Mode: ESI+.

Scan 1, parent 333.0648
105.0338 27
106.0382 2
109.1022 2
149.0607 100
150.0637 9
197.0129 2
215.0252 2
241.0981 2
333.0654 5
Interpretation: Likely Sulfadimethoxine, COc1cc(NS(=O)(=O)c2ccc(N)cc2)nc(OC)n1 (C12H14N4O4S, [M+Na]+). Class: Benzene and substituted derivatives. Another ion of the same compound would help confirm this. Observed at 232 s.
Peak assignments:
333.0654 = precursor
149.0607 = C9H9O2+ loss of C3H5N4NaO2S
105.0338 = C7H5O+

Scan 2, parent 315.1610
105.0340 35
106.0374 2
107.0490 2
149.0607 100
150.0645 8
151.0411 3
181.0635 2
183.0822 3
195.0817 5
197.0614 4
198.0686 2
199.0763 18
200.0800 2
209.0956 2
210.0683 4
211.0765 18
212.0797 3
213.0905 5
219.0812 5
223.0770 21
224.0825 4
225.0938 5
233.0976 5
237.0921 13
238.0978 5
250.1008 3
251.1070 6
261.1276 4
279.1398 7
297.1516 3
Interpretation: Composition C19H23O4+; not identified further. This scan alone may not settle the call. Observed at 226 s.
Peak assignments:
279.1398 = C19H19O2+ loss of 2 H2O
261.1276 = C19H17O+ loss of 3 H2O
251.1070 = C17H15O2+ loss of C2H8O2
237.0921 = C16H13O2+ loss of C3H10O2
233.0976 = C17H13O+ loss of C2H10O3
225.0938 = C15H13O2+ loss of C4H10O2
219.0812 = C16H11O+ loss of C3H12O3
213.0905 = C14H13O2+ loss of C5H10O2
211.0765 = C14H11O2+ loss of C5H12O2
199.0763 = C13H11O2+ loss of C6H12O2
195.0817 = C14H11O+ loss of C5H12O3
149.0607 = C9H9O2+ loss of C10H14O2
105.0340 = C7H5O+

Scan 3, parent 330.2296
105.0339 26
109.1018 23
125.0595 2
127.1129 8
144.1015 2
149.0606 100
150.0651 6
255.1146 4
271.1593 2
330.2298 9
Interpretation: Ion formula probably C17H32NO5+. Observed at 233 s.
Peak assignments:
330.2298 = precursor
149.0606 = C9H9O2+ loss of C8H23NO3
127.1129 = C8H15O+
109.1018 = C8H13+
105.0339 = C7H5O+

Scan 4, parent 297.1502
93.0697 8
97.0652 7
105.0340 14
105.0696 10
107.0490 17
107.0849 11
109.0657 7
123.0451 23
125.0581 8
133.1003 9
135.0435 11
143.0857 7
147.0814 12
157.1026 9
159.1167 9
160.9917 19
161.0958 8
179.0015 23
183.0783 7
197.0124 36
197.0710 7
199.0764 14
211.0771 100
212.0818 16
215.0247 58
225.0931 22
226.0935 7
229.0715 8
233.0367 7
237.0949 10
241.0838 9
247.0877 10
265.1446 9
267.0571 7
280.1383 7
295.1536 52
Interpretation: C19H21O3+; most likely C19H20O3 as [M+H]+. No structure assigned. This scan alone may not settle the call. Observed at 234 s.
Peak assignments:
225.0931 = C15H13O2+ loss of C4H8O
211.0771 = C14H11O2+ loss of C5H10O
199.0764 = C13H11O2+ loss of C6H10O
161.0958 = C11H13O+ loss of C8H8O2
159.1167 = C12H15+ loss of C7H6O3
157.1026 = C12H13+ loss of C7H8O3
147.0814 = C10H11O+ loss of C9H10O2
143.0857 = C11H11+ loss of C8H10O3
135.0435 = C8H7O2+ loss of C11H14O
133.1003 = C10H13+ loss of C9H8O3
123.0451 = C7H7O2+ loss of C12H14O
109.0657 = C7H9O+ loss of C12H12O2
107.0849 = C8H11+ loss of C11H10O3
107.0490 = C7H7O+ loss of C12H14O2
105.0696 = C8H9+ loss of C11H12O3
105.0340 = C7H5O+ loss of C12H16O2
97.0652 = C6H9O+
93.0697 = C7H9+
Candidates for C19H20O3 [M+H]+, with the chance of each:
acerogenin C, O=C1CCCCc2ccc(O)c(c2)Oc2ccc(cc2)CC1 (8%)
Acerogenin L, O=C1CCCCc2ccc(cc2)Oc2cc(ccc2O)CC1 (7%)
other (85%)

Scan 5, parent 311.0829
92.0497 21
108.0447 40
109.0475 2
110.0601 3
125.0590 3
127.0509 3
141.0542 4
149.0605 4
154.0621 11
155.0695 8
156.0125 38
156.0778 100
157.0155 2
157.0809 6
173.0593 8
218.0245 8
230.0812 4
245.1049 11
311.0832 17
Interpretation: Likely Sulfadimethoxine, COc1cc(NS(=O)(=O)c2ccc(N)cc2)nc(OC)n1 (C12H14N4O4S, [M+H]+). Observed at 233 s.
Peak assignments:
311.0832 = precursor
245.1049 = C12H13N4O2+ loss of H2O2S
218.0245 = C6H8N3O4S+ (*S(=O)(=O)Nc1cc(OC)nc(OC)n1)
156.0778 = C6H10N3O2+ (*Nc1cc(OC)nc(OC)n1)
156.0125 = C6H6NO2S+ (*S(=O)(=O)c1ccc(N)cc1)
154.0621 = C6H8N3O2+ (*Nc1cc(OC)nc(OC)n1)
149.0605 = C9H9O2+ loss of C3H6N4O2S
108.0447 = C6H6NO+
92.0497 = C6H6N+ (*c1ccc(N)cc1)
Candidates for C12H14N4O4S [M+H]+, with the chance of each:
Sulfadimethoxine, COc1cc(NS(=O)(=O)c2ccc(N)cc2)nc(OC)n1 (79%)
sulphamoprine, COc1cc(OC)nc(NS(=O)(=O)c2ccc(N)cc2)n1 (9%)
Sulfadoxine, COc1ncnc(NS(=O)(=O)c2ccc(N)cc2)c1OC (5%)
other (7%)

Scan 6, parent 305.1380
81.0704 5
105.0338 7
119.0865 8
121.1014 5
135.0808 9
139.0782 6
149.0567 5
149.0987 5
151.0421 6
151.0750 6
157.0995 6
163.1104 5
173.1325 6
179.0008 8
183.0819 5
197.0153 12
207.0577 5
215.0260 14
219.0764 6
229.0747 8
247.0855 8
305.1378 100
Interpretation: Ion formula probably C15H22NaO5+. This scan alone may not settle the call. Observed at 232 s.

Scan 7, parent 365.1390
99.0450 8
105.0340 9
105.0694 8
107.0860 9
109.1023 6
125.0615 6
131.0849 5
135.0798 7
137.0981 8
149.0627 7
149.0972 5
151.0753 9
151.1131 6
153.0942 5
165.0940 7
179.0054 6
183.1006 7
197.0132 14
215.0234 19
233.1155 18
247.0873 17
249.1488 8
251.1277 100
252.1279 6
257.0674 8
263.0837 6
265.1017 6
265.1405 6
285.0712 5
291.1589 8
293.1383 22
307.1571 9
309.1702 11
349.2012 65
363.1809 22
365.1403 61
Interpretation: Ion formula probably C20H22NaO5+. Another ion of the same compound would help confirm this. Observed at 230 s.

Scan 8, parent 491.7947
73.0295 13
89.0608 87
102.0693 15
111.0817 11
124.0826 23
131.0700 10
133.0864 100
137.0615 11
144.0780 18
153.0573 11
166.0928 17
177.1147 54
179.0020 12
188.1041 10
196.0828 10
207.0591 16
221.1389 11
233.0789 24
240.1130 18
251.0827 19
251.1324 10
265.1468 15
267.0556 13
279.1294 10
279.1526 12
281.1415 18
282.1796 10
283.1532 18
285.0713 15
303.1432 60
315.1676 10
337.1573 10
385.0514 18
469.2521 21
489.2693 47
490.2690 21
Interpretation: Small ions: 89.0608 C4H9O2+, 73.0295 C3H5O2+. Observed at 233 s.

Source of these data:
Sample origin: Homo sapiens
Mass spectrometer: maXis
Preparation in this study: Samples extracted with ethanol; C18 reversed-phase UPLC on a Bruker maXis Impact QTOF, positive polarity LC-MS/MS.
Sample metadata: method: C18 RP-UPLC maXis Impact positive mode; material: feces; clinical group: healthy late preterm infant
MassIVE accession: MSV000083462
